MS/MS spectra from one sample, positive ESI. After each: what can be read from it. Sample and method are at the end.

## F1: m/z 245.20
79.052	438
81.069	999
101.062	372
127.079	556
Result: Likely inorganic or metal-containing ion. A better scan would help confirm this. Confidence 0.78. RT = 6.0 min

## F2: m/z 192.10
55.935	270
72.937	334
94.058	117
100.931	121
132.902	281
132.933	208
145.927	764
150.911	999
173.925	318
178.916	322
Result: Likely inorganic or metal-containing ion. A better scan would help confirm this. Confidence 0.78. The spectrum may be mixed. RT = 6.1 min

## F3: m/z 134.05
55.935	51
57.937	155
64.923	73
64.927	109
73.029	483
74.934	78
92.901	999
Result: Likely inorganic or metal-containing ion. A better scan would help confirm this. Confidence 0.78. RT = 6.1 min

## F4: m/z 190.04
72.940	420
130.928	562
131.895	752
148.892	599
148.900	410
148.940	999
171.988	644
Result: Likely inorganic or metal-containing ion. A better scan would help confirm this. Confidence 0.78. RT = 6.1 min

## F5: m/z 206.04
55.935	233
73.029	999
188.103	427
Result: Likely siloxane background ion. A better scan would help confirm this. Confidence 0.93. RT = 6.1 min

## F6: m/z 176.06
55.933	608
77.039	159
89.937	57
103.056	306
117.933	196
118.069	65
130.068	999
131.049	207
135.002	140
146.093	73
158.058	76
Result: Likely inorganic or metal-containing ion. A better scan would help confirm this. Confidence 0.78. RT = 6.1 min

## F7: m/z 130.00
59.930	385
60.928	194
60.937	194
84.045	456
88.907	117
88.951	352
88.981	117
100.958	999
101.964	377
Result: Likely inorganic or metal-containing ion. Confidence 0.80. RT = 6.0 min

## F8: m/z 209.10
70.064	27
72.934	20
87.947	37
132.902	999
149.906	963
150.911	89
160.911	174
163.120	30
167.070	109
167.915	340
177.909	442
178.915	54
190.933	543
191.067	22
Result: Likely inorganic or metal-containing ion. Confidence 0.80. RT = 6.1 min

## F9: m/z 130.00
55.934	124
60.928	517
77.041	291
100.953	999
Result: Likely inorganic or metal-containing ion. A better scan would help confirm this. Confidence 0.78. RT = 6.1 min

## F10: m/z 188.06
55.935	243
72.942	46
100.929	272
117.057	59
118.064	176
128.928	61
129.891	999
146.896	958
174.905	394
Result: Likely inorganic or metal-containing ion. Confidence 0.80. RT = 6.1 min

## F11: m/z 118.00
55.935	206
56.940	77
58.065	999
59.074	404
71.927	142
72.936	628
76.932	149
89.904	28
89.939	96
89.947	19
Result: Likely inorganic or metal-containing ion. Confidence 0.80. RT = 6.1 min

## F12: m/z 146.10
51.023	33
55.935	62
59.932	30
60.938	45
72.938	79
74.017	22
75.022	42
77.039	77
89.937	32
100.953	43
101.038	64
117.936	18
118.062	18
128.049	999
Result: Likely inorganic or metal-containing ion. A better scan would help confirm this. Confidence 0.78. RT = 6.1 min

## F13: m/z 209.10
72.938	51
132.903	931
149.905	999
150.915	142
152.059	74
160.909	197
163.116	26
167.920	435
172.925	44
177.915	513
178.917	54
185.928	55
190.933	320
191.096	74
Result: Likely inorganic or metal-containing ion. Confidence 0.80. RT = 6.0 min

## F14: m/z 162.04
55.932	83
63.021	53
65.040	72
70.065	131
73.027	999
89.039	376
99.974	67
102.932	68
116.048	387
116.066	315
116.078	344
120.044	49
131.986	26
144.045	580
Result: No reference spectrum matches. Formula: undetermined. RT = 6.1 min

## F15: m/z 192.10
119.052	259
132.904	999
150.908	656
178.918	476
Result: Likely inorganic or metal-containing ion. A better scan would help confirm this. Confidence 0.78. RT = 6.1 min

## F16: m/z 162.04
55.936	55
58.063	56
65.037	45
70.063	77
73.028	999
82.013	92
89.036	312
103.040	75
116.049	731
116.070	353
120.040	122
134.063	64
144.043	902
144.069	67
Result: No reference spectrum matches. Formula: undetermined. Fragments with one fitting formula: 73.028 C3H5O2+. RT = 6.0 min

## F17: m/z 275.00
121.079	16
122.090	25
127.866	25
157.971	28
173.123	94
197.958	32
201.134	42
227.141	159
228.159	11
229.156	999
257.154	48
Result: Likely inorganic or metal-containing ion. A better scan would help confirm this. Confidence 0.78. RT = 6.1 min

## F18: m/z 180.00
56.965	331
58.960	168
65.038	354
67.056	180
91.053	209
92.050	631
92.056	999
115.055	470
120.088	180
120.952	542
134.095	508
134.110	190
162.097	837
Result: Likely inorganic or metal-containing ion. A better scan would help confirm this. Confidence 0.78. RT = 6.1 min

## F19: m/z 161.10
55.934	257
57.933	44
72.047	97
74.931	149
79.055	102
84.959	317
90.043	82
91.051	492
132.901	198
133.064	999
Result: Likely inorganic or metal-containing ion. A better scan would help confirm this. Confidence 0.78. RT = 6.1 min

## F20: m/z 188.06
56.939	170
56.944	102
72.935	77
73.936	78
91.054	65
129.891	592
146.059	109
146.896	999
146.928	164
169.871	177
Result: Likely inorganic or metal-containing ion. Confidence 0.80. RT = 6.1 min

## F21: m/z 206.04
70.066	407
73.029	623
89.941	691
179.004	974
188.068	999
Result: Likely siloxane background ion. A better scan would help confirm this. Confidence 0.93. RT = 6.1 min

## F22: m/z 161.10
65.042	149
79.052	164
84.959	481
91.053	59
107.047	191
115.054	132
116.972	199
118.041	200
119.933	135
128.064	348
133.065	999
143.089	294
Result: Likely inorganic or metal-containing ion. A better scan would help confirm this. Confidence 0.78. RT = 6.1 min

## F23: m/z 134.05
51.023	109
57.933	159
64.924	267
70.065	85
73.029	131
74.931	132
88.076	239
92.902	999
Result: Likely inorganic or metal-containing ion. Confidence 0.80. RT = 6.1 min

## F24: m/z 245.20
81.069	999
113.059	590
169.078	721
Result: Likely inorganic or metal-containing ion. A better scan would help confirm this. Confidence 0.78. RT = 6.1 min

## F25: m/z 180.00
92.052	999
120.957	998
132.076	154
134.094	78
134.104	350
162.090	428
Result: Likely inorganic or metal-containing ion. A better scan would help confirm this. Confidence 0.78. RT = 6.0 min

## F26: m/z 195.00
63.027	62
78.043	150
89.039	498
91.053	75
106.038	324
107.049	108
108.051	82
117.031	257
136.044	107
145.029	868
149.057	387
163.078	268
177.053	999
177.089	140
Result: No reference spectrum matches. Formula: undetermined. RT = 6.1 min

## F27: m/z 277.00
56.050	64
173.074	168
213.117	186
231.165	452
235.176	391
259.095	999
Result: Likely inorganic or metal-containing ion. A better scan would help confirm this. Confidence 0.78. RT = 6.1 min

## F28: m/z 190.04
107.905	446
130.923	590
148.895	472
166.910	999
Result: Likely inorganic or metal-containing ion. A better scan would help confirm this. Confidence 0.78. RT = 6.1 min

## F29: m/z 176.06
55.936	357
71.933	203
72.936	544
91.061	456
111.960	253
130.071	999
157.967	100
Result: Likely inorganic or metal-containing ion. A better scan would help confirm this. Confidence 0.78. RT = 6.0 min

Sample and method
Sample origin: Mus musculus
Mass spectrometer: ABI Sciex 5600 TripleTOF
Preparation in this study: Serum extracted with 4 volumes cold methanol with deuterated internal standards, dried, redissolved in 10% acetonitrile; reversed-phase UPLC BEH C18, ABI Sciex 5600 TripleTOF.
Material: serum
Genotype: Ahr knockout (Ahr-/-)
Treatment: none (chow diet)
Sample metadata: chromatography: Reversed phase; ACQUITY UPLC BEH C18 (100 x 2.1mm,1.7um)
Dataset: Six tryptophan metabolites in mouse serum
